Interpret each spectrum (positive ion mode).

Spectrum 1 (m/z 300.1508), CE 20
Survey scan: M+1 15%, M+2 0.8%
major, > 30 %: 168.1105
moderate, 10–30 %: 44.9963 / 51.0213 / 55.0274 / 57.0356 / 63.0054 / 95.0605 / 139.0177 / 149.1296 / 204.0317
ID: Likely formula C13H21N3O5 ([M+H]+, ion C13H22N3O5+). This scan alone may not settle the call. (p = 0.73). Observed at 3.7 min.
Ranked candidates for C13H21N3O5 [M+H]+: CCC(=O)NCCc1cn(C2OC(CO)C(O)C2O)cn1 (30%); something else (70%)
Assigned peaks: 44.9963: CHO2+; 51.0213: C4H3+; 55.0274: C2H3N2+; 95.0605: C5H7N2+; 149.1296: C6H17N2O2+; 168.1105: C8H14N3O+

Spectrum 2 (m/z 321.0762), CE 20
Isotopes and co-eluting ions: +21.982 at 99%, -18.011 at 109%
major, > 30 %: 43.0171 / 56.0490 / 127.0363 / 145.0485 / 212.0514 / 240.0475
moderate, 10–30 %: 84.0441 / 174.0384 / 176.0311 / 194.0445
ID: Tentative composition C12H17O10+. This scan alone may not settle the call. (p = 0.82). Observed at 3.7 min.
Assigned peaks: 43.0171: C2H3O+; 145.0485: C6H9O4+

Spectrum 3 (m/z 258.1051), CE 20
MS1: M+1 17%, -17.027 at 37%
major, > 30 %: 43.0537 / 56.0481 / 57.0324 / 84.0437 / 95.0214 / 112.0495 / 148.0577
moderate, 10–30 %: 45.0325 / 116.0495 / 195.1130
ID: Tentative composition C10H16N3O5+. This scan alone may not settle the call. (p = 0.82). Observed at 3.7 min.
Assigned peaks: 43.0537: C3H7+; 45.0325: C2H5O+; 56.0481: C3H6N+; 57.0324: C3H5O+; 84.0437: C4H6NO+; 112.0495: C4H6N3O+; 116.0495: C8H6N+

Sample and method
Sample origin: Homo sapiens
Instrument: Bruker TIMS tof MS
Study design: Evaluates filter aided sample preparation (FASP) as a way to isolate both protein and metabolite fractions from one urine sample. Metabolite profiles of FASP filtrate and FASP residue (concentrate) are compared with untreated raw urine by LC-MS.
Extract: untreated raw urine
Material: urine
Sample: sample source: Urine; chromatography: Reversed phase; Bruker Intensity Solo 1.8 C18-2 (2.1 × 100 mm 1.8 μm 90 Å)
Study: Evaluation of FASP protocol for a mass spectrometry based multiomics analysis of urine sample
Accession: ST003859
